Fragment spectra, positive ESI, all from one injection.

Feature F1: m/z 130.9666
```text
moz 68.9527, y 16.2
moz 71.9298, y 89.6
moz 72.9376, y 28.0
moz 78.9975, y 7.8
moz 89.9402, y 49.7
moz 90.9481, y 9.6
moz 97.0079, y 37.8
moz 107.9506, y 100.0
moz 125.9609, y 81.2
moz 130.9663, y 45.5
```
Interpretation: Reads as inorganic or metal-containing ion. RT 31 s.

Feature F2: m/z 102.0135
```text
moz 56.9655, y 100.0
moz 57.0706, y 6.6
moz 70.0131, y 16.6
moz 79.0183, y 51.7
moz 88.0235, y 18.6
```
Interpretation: Unassigned. RT 33 s.

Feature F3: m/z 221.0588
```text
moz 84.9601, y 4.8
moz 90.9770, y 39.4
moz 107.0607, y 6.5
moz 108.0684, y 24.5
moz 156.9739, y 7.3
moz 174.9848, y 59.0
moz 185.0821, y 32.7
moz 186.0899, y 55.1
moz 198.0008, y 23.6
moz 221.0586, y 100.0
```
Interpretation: Tentative composition C10H10ClN4+. This spectrum alone may not be enough to confirm it. RT 35 s.

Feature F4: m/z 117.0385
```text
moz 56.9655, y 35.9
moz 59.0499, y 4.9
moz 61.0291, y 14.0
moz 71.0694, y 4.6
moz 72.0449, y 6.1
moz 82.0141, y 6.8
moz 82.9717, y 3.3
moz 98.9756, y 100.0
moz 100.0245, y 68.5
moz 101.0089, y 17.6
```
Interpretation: Unknown. RT 45 s.

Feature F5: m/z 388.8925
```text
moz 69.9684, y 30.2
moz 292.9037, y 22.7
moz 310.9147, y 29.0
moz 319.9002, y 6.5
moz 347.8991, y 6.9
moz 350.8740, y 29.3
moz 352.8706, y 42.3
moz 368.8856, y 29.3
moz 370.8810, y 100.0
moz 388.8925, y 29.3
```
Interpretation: Reads as inorganic or metal-containing ion. RT 119 s.

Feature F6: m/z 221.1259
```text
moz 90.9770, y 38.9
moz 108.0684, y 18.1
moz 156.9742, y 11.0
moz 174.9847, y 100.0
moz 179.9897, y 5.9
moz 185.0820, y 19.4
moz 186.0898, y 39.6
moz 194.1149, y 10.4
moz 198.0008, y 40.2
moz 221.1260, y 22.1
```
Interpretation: Precursor loses HCN to 194.1149, H2O + NH3 to 186.0898. RT 163 s.

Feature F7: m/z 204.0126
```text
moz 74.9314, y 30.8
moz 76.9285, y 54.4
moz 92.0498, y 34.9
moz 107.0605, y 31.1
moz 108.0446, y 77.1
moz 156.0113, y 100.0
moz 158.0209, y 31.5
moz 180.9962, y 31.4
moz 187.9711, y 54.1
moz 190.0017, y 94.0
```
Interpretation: Unassigned. RT 173 s.

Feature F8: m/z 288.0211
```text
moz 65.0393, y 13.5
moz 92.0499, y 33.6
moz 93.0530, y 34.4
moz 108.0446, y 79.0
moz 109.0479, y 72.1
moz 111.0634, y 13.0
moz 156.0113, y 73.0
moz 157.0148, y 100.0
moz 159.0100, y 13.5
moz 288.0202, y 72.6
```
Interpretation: Tentative composition C10H11ClN3O3S+. A better scan would help confirm this. RT 174 s.
Peaks: 65.0393: C5H5+ | 92.0499: C6H6N+ | 108.0446: C6H6NO+ | 156.0113: C6H6NO2S+ | 159.0100: C4H5N3O2S+• | 288.0202: C10H11ClN3O3S+ (precursor)

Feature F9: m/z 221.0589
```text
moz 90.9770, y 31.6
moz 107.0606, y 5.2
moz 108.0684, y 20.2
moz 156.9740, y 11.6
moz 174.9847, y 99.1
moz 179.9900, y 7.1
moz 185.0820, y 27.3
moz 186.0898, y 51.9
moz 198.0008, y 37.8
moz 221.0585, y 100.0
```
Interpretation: Ion formula C10H10ClN4+; adduct and structure open. A better scan would help confirm this. RT 176 s.

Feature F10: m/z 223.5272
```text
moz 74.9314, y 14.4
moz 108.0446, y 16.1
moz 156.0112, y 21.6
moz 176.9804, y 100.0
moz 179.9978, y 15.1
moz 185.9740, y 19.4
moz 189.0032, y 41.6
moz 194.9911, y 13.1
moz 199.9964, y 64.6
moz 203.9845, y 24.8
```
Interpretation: Unassigned. RT 176 s.

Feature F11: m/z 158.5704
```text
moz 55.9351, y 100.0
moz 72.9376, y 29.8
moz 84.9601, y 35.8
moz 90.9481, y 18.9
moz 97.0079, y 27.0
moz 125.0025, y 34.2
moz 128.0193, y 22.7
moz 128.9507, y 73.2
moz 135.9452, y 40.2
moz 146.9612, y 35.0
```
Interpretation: Reads as inorganic or metal-containing ion. RT 177 s.

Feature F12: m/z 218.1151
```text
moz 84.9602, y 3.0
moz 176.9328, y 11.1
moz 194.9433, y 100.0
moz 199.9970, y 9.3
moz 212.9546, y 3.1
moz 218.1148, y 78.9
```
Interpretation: Reads as inorganic or metal-containing ion. RT 187 s.

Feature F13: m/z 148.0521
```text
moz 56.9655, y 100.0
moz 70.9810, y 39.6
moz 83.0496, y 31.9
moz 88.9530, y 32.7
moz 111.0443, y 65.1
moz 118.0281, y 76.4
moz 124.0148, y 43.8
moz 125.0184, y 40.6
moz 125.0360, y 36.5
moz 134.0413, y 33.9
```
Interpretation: Small ions: 83.0496 C5H7O+. RT 212 s.

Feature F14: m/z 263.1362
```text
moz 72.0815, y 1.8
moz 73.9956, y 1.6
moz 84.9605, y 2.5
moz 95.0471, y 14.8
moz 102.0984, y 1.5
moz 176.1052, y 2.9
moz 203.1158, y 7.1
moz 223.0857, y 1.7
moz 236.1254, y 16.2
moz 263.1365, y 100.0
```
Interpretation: Tentative composition C12H20N2NaO3+. RT 225 s.
Peaks: 72.0815: C4H10N+ | 95.0471: C4H8NaO+ | 176.1052: C9H15NNaO+ (loss of C3H5NO2) | 203.1158: C10H16N2NaO+ (loss of C2H4O2) | 236.1254: C11H19NNaO3+ (loss of HCN) | 263.1365: C12H20N2NaO3+ (precursor)

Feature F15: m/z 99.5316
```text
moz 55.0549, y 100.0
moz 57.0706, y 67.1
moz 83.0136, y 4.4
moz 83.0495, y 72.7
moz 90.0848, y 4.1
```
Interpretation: No annotation. RT 230 s.

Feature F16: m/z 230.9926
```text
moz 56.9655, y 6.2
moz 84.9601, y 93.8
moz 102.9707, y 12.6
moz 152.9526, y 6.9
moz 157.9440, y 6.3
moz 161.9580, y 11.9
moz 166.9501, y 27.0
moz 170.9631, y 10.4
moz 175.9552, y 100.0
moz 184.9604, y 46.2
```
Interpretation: Reads as inorganic or metal-containing ion. RT 239 s.

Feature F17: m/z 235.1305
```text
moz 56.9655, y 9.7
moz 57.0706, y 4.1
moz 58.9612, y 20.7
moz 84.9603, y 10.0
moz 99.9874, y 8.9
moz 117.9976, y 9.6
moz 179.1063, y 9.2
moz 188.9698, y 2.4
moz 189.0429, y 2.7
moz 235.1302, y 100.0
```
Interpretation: Tentative composition C12H20NaO3+. Another ion of the same compound would help confirm this. RT 245 s.

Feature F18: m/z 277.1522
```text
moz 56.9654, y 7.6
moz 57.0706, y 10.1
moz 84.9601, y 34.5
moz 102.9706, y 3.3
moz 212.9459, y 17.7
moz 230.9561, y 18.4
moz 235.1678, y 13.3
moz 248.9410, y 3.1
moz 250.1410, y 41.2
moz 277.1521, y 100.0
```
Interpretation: Precursor loses HCN to 250.1410. Small ions: 57.0706 C4H9+. RT 262 s.

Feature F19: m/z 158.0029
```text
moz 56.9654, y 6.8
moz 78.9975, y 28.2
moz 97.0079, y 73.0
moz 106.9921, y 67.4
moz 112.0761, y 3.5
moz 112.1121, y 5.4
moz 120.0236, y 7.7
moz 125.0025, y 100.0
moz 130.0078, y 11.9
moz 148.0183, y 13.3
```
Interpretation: Precursor loses CO to 130.0078. RT 262 s.

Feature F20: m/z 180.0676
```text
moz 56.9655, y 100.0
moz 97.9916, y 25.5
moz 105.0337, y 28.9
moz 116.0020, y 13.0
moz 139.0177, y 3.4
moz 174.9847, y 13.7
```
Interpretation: Reads as calcium adduct ion (CaC6H15NONa+). RT 271 s.

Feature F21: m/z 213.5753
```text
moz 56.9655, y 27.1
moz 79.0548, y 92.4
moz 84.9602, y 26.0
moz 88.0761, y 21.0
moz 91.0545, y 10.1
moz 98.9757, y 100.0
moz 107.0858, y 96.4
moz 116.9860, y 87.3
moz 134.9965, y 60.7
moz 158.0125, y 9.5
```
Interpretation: Unknown. RT 281 s.

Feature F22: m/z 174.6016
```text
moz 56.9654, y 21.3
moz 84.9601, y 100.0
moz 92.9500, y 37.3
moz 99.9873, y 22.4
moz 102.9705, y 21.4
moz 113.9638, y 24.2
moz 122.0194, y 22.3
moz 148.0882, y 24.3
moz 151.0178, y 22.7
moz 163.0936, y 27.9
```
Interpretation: Unknown. RT 291 s.

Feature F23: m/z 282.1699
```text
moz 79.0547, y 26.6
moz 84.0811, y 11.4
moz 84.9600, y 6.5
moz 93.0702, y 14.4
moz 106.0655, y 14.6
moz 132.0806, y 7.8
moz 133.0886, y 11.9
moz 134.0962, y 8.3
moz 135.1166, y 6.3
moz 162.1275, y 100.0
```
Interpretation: Likely formula C15H23NO4 ([M+H]+, ion C15H24NO4+). Class: Carboxylic acids and derivatives. RT 299 s.
Peaks: 79.0547: C6H7+ | 84.0811: C5H10N+ | 93.0702: C7H9+ | 106.0655: C7H8N+ | 132.0806: C9H10N+ | 134.0962: C9H12N+ | 135.1166: C10H15+ | 162.1275: C11H16N+

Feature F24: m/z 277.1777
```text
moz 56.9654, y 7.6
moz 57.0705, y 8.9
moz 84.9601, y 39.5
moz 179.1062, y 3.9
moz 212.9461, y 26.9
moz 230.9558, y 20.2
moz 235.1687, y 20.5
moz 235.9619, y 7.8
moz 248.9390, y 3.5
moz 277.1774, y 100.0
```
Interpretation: Precursor loses C2H2O to 235.1687. Small ions: 57.0705 C4H9+. RT 318 s.

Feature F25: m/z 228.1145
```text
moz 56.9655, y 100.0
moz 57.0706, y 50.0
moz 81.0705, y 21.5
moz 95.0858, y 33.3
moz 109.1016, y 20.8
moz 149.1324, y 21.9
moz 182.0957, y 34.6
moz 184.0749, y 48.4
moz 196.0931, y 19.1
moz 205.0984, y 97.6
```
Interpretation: Small ions: 149.1324 C11H17+, 109.1016 C8H13+, 95.0858 C7H11+, 81.0705 C6H9+, 57.0706 C4H9+. RT 325 s.

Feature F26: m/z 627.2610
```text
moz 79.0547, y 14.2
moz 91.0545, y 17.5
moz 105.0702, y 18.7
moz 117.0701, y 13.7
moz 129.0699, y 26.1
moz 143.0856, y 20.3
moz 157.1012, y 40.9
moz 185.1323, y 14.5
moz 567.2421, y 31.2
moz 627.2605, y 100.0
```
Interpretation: Ranked ion formulas (unconfirmed): C25H43N2O16+ (score 0.29, explains 100%); C30H43O14+ (score 0.09, explains 97%). Precursor loses C2H4O2 to 567.2421. Small ions: 157.1012 C12H13+, 143.0856 C11H11+, 129.0699 C10H9+, 117.0701 C9H9+, 105.0702 C8H9+, 91.0545 C7H7+, 79.0547 C6H7+. RT 334 s.

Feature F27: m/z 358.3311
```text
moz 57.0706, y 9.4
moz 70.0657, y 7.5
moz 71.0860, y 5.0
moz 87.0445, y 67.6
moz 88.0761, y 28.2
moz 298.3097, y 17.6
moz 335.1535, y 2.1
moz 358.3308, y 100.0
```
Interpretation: Tentative composition C21H44NO3+. RT 383 s.
Chance of each structure for C21H43NO3 [M+H]+: CCCCCCCCCCCCCCCN(CCO)CCOC(C)=O (in silico) (0.10) | other (0.90)
Peaks: 57.0706: C4H9+ | 70.0657: C4H8N+ | 71.0860: C5H11+ | 87.0445: C4H7O2+ | 88.0761: C4H10NO+ | 298.3097: C19H40NO+ (loss of C2H4O2) | 358.3308: C21H44NO3+ (precursor)

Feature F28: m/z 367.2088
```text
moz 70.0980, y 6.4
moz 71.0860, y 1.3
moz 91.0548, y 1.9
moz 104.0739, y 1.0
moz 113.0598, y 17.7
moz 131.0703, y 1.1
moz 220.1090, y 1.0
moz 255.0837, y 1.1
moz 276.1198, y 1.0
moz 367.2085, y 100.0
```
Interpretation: Tentative composition C18H32NaO6+. RT 408 s.
Peaks: 71.0860: C5H11+ | 91.0548: C7H7+ | 113.0598: C6H9O2+ | 131.0703: C6H11O3+ | 255.0837: C10H16NaO6+ | 367.2085: C18H32NaO6+ (precursor)

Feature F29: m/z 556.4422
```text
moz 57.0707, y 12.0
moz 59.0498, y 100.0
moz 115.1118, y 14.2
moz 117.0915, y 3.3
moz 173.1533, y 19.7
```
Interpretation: [M+NH4]+ of C28H58O9; a weak lead is CCCCOCC(C)OCC(C)OCC(C)OCC(C)OCC(C)OCC(C)OCC(C)OCC(C)O or something close to it. Class: Organooxygen compounds. RT 412 s.
Chance of each structure for C28H58O9 [M+NH4]+: CCCCOCC(C)OCC(C)OCC(C)OCC(C)OCC(C)OCC(C)OCC(C)OCC(C)O (0.33) | CCCCOC(C)COC(C)COC(C)COC(C)COC(C)COC(C)COC(C)COC(C)CO (0.13) | other (0.54)
Peaks: 57.0707: C4H9+ | 59.0498: C3H7O+ | 115.1118: C7H15O+ | 173.1533: C10H21O2+

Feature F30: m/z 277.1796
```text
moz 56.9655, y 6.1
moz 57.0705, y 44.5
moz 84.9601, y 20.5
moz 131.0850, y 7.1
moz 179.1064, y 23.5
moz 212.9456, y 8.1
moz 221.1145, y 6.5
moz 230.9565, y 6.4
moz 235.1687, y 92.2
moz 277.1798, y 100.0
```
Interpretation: Likely formula C17H24O3 ([M+H]+, ion C17H25O3+). RT 420 s.
Chance of each structure for C17H24O3 [M+H]+: (2,6-ditert-butyl-4-formylphenyl) acetate, CC(=O)Oc1c(C(C)(C)C)cc(C=O)cc1C(C)(C)C (0.38) | (2,4-ditert-butyl-6-formylphenyl) acetate, CC(=O)Oc1c(C=O)cc(C(C)(C)C)cc1C(C)(C)C (0.05) | (3,6-ditert-butyl-2-formylphenyl) acetate, CC(=O)Oc1c(C(C)(C)C)ccc(C(C)(C)C)c1C=O (0.03) | CC(=O)OC=C1C=C(C(C)(C)C)C(=O)C(C(C)(C)C)=C1 (0.03) | other (0.51)
Peaks: 57.0705: C4H9+ | 131.0850: C10H11+ | 179.1064: C11H15O2+ (loss of C6H10O) | 235.1687: C15H23O2+ (loss of C2H2O) | 277.1798: C17H25O3+ (precursor)

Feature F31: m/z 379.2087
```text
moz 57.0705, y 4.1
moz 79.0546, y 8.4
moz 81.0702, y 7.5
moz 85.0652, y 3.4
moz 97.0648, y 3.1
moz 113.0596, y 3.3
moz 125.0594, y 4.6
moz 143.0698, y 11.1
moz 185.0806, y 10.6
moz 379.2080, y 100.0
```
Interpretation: Likely formula C19H32O6 ([M+Na]+, ion C19H32NaO6+). RT 428 s.
Peaks: 57.0705: C4H9+ | 79.0546: C6H7+ | 81.0702: C6H9+ | 85.0652: C5H9O+ | 97.0648: C6H9O+ | 113.0596: C6H9O2+ | 125.0594: C7H9O2+ | 143.0698: C7H11O3+ | 185.0806: C9H13O4+ | 379.2080: C19H32NaO6+ (precursor)

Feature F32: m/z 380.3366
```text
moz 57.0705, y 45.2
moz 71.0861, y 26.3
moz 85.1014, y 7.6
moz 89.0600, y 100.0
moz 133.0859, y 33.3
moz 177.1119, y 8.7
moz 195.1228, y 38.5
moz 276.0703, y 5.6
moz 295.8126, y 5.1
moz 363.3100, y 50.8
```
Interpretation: [M+NH4]+ of C20H42O5; probably 3,6,9,12-Tetraoxatetracosan-1-ol, CCCCCCCCCCCCOCCOCCOCCOCCO or a near isomer. RT 436 s.
Chance of each structure for C20H42O5 [M+NH4]+: 3,6,9,12-Tetraoxatetracosan-1-ol, CCCCCCCCCCCCOCCOCCOCCOCCO (0.78) | 2-[2-[2-[2-(5-methylundecoxy)ethoxy]ethoxy]ethoxy]ethanol, CCCCCCC(C)CCCCOCCOCCOCCOCCO (0.05) | other (0.17)
Peaks: 57.0705: C4H9+ | 71.0861: C5H11+ | 85.1014: C6H13+ | 195.1228: C8H19O5+ | 363.3100: C20H43O5+ (loss of NH3)

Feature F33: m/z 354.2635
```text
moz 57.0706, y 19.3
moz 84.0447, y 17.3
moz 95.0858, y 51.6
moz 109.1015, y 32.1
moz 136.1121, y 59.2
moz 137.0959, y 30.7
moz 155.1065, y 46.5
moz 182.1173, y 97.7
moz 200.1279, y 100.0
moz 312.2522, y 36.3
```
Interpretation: Likely formula C20H35NO4 ([M+H]+, ion C20H36NO4+). RT 443 s.
Peaks: 57.0706: C4H9+ | 84.0447: C4H6NO+ | 95.0858: C7H11+ | 109.1015: C8H13+ | 136.1121: C9H14N+ | 137.0959: C9H13O+ | 155.1065: C9H15O2+ | 182.1173: C10H16NO2+ | 200.1279: C10H18NO3+ | 312.2522: C18H34NO3+ (loss of C2H2O)

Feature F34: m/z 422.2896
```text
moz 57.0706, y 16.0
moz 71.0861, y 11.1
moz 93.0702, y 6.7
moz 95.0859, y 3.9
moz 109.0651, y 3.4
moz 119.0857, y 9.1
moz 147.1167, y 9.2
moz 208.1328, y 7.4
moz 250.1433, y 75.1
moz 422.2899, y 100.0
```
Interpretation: Tentative composition C24H40NO5+. RT 447 s.
Peaks: 57.0706: C4H9+ | 71.0861: C5H11+ | 93.0702: C7H9+ | 95.0859: C7H11+ | 109.0651: C7H9O+ | 119.0857: C9H11+ | 147.1167: C11H15+ | 208.1328: C12H18NO2+ | 250.1433: C14H20NO3+ | 422.2899: C24H40NO5+ (precursor)

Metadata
Instrument: Q Exactive Plus
Run type: blank
Method: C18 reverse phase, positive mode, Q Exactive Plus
Title: Universtiy of Oklahoma USA soils 2019
Tags: soil, citizen science
